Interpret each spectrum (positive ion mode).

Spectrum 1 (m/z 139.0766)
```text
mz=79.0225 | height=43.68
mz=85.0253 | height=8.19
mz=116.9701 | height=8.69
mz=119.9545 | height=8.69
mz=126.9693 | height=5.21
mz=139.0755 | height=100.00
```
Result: Best ion formula, uncertain: C8H11O2+. This scan alone may not settle the call. Retention time: 559 s.

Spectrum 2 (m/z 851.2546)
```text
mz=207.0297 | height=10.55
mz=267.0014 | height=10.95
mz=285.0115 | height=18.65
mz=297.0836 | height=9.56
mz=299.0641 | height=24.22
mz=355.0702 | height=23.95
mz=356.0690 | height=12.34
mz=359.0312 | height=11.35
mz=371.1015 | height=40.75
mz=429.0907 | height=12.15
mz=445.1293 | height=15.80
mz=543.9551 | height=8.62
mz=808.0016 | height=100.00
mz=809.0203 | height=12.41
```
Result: Likely siloxane background ion. This scan alone may not settle the call. Retention time: 560 s.

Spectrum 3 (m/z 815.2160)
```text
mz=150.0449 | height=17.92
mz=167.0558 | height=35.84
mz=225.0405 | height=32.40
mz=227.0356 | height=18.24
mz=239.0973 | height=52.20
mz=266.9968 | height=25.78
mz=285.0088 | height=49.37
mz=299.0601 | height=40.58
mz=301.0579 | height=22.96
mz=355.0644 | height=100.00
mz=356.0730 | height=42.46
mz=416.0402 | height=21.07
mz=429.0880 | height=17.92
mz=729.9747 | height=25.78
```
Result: Likely siloxane background ion. This scan alone may not settle the call. Retention time: 560 s.

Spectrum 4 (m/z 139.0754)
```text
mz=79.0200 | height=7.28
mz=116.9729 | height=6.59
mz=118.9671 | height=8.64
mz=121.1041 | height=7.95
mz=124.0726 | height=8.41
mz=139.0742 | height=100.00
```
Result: The ion is C8H11O2+. This scan alone may not settle the call. Retention time: 561 s.

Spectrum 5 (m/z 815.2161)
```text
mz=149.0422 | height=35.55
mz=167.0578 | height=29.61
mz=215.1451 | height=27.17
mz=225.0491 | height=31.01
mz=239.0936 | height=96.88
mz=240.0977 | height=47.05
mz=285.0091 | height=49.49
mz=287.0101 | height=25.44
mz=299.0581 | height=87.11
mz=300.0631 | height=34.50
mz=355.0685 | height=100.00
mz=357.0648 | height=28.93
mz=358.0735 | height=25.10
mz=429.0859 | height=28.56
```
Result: Likely siloxane background ion. This scan alone may not settle the call. Retention time: 562 s.

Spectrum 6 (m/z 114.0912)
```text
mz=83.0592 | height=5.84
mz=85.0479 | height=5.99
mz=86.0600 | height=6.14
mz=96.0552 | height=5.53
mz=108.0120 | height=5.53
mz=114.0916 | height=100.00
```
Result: Best ion formula, uncertain: C6H12NO+. Another ion of the same compound would help confirm this. Retention time: 563 s.

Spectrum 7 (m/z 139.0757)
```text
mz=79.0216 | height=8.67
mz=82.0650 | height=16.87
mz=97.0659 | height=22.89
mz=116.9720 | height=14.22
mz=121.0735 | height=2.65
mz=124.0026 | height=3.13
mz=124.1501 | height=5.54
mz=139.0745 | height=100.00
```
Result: Ion C8H11O2+, likely [M+H]+ of C8H10O2; structure open. Retention time: 563 s.

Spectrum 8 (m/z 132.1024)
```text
mz=85.9439 | height=4.35
mz=86.0961 | height=100.00 | id=C5H12N+ (loss of CH2O2)
mz=87.0995 | height=11.50
mz=96.8964 | height=5.40
mz=97.0090 | height=6.62
mz=98.9605 | height=5.58
mz=115.9648 | height=9.93
mz=117.9583 | height=4.88
mz=132.1043 | height=41.63
```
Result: [M+H]+ of C6H13NO2; a weak lead is Leucine, CC(C)CC(N)C(=O)O or something close to it. Retention time: 564 s.
Ranked candidates for C6H13NO2 [M+H]+: Leucine, CC(C)CC(N)C(=O)O, p=0.52; Isoleucine, CCC(C)C(N)C(=O)O, p=0.07; other, p=0.41

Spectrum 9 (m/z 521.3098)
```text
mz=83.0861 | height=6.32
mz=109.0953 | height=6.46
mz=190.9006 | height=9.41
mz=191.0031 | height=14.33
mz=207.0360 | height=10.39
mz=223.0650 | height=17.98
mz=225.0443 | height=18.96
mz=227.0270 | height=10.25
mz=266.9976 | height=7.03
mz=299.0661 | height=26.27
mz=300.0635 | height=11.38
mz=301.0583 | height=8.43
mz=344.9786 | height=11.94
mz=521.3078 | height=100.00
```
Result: Likely siloxane background ion. This scan alone may not settle the call. Retention time: 564 s.

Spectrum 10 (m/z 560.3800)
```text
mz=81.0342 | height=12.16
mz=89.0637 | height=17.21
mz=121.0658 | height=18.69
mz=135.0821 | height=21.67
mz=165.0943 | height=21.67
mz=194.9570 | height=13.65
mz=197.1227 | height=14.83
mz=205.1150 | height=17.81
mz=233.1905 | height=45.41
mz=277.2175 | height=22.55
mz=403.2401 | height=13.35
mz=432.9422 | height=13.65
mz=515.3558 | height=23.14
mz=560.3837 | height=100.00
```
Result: Small ions: 121.0658 C8H9O+, 81.0342 C5H5O+. Retention time: 565 s.

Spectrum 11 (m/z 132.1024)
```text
mz=86.0476 | height=5.73
mz=86.0964 | height=100.00 | id=C5H12N+ (loss of CH2O2)
mz=88.0053 | height=27.15
mz=89.0023 | height=15.55
mz=97.0103 | height=37.26
mz=98.9607 | height=5.59
mz=99.0063 | height=6.68
mz=106.0182 | height=7.64
mz=107.0232 | height=5.87
mz=110.0187 | height=6.55
mz=114.9583 | height=6.55
mz=115.9637 | height=13.92
mz=121.9641 | height=7.64
mz=132.1019 | height=34.64 | id=C6H14NO2+ (precursor)
```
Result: [M+H]+ of C6H13NO2; a weak lead is Leucine, CC(C)CC(N)C(=O)O or something close to it. This scan alone may not settle the call. Retention time: 566 s.
Ranked candidates for C6H13NO2 [M+H]+: Leucine, CC(C)CC(N)C(=O)O, p=0.64; Isoleucine, CCC(C)C(N)C(=O)O, p=0.05; other, p=0.31

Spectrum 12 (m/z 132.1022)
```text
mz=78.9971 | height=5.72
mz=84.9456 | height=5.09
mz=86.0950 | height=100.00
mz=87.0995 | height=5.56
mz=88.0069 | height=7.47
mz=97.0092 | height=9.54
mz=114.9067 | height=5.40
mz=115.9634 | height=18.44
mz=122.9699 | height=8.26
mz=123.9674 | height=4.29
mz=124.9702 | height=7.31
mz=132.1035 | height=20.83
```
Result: The ion is C6H14NO2+. This scan alone may not settle the call. Retention time: 567 s.

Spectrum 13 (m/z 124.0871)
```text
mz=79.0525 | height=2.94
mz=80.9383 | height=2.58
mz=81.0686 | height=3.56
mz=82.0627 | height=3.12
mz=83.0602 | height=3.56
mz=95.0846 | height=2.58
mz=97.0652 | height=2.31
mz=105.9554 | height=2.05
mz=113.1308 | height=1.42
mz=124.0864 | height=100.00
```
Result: Best ion formula, uncertain: C6H10N3+. Retention time: 568 s.

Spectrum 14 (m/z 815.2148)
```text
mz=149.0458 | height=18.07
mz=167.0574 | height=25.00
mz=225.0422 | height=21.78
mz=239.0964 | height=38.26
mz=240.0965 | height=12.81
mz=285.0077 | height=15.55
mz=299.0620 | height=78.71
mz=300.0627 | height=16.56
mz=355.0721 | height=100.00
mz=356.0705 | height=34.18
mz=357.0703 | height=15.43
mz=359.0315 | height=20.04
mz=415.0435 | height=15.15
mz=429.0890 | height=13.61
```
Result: Likely siloxane background ion. Retention time: 568 s.

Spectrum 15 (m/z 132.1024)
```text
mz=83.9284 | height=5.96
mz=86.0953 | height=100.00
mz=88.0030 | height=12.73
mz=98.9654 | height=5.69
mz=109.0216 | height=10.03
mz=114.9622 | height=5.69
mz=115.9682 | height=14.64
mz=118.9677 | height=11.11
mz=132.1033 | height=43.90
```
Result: The ion is C6H14NO2+. This scan alone may not settle the call. Retention time: 573 s.

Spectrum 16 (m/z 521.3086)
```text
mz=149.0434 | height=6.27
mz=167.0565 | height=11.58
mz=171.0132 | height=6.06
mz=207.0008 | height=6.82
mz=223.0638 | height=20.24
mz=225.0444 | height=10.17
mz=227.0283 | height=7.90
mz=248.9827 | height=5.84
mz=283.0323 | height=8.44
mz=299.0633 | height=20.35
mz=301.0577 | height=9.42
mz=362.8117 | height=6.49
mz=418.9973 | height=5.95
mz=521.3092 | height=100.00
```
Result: Likely siloxane background ion. This scan alone may not settle the call. Retention time: 573 s.

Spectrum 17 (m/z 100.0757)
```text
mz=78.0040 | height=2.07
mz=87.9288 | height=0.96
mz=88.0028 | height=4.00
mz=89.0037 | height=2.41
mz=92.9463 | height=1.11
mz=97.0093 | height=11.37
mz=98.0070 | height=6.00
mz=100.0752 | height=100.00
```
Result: Best ion formula, uncertain: C5H10NO+. Another ion of the same compound would help confirm this. Retention time: 574 s.

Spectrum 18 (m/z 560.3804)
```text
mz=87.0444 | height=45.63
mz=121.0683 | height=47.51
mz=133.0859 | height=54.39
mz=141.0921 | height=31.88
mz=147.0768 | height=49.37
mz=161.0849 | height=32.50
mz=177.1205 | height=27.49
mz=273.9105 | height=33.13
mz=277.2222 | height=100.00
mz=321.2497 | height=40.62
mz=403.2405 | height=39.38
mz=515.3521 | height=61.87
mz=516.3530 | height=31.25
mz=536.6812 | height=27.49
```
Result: Small ions: 147.0768 C5H11N2O3+, 141.0921 C8H13O2+, 87.0444 C4H7O2+. Retention time: 574 s.

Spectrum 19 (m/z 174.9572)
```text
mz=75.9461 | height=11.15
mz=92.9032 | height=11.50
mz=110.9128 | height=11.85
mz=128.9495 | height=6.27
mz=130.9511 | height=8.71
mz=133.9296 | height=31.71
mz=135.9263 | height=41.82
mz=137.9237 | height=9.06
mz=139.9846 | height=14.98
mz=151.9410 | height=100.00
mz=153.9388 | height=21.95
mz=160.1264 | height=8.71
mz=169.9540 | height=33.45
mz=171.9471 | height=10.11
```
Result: Likely inorganic or metal-containing ion. Retention time: 574 s.

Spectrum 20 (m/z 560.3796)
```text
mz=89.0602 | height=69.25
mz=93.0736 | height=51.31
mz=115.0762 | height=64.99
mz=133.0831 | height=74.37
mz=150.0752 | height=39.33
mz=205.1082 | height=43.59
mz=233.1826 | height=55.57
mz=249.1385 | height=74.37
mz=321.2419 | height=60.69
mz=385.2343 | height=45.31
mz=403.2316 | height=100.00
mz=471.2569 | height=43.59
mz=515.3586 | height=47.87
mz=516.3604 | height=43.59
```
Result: Best ion formula, uncertain: C29H54NO9+. This spectrum alone may not be enough to confirm it. Retention time: 575 s.

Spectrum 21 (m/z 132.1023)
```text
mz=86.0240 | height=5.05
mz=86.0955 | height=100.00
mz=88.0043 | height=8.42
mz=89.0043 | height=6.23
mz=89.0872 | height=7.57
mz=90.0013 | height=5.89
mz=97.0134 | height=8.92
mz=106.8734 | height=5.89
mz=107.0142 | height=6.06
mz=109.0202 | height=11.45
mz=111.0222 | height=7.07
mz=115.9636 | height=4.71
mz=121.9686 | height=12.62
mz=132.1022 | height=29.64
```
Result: The ion is C6H14NO2+. This scan alone may not settle the call. Retention time: 575 s.

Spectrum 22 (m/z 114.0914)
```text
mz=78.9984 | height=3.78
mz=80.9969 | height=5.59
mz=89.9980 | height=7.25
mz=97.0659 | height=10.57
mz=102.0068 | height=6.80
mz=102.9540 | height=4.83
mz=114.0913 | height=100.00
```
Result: Best ion formula, uncertain: C6H12NO+. Retention time: 576 s.

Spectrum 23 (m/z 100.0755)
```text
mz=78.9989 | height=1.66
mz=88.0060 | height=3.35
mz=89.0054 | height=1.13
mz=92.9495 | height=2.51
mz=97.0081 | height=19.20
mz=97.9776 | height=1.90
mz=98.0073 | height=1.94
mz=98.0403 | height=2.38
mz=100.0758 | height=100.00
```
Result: Best ion formula, uncertain: C5H10NO+. Another ion of the same compound would help confirm this. Retention time: 576 s.

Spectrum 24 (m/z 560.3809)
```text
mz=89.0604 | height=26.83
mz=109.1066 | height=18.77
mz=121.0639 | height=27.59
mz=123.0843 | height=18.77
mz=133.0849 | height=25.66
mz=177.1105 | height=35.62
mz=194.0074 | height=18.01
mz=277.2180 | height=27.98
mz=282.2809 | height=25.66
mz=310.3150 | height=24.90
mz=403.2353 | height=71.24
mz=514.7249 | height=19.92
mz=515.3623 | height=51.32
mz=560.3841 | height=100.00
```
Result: Small ions: 89.0604 C4H9O2+. Retention time: 576 s.

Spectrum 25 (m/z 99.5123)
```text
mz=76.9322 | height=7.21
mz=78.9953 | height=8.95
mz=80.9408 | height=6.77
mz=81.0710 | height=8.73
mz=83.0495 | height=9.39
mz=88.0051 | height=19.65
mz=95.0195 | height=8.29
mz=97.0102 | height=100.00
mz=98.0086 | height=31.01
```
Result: Unassigned. Retention time: 577 s.

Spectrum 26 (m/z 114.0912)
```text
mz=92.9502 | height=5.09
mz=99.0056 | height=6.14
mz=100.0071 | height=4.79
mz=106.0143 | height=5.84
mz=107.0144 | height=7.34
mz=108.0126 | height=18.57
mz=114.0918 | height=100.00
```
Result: Best ion formula, uncertain: C6H12NO+. Retention time: 578 s.

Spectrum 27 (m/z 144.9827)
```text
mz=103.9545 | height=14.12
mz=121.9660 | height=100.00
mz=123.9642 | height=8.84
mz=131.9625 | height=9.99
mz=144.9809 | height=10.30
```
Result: Likely inorganic or metal-containing ion. Retention time: 579 s.

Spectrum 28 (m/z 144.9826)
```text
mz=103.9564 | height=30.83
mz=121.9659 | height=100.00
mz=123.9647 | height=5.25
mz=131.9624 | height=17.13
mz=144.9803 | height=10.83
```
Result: Likely inorganic or metal-containing ion. Retention time: 580 s.

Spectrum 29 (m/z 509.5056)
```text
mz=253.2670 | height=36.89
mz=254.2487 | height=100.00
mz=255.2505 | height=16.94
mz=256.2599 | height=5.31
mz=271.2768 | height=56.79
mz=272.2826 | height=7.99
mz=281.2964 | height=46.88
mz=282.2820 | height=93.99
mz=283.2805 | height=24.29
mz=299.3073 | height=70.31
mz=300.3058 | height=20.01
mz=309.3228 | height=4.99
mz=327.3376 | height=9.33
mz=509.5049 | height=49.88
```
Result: The ion is C32H65N2O2+. This scan alone may not settle the call. Retention time: 581 s.

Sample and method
MS platform: maXis
Run details: run type: blank
Study: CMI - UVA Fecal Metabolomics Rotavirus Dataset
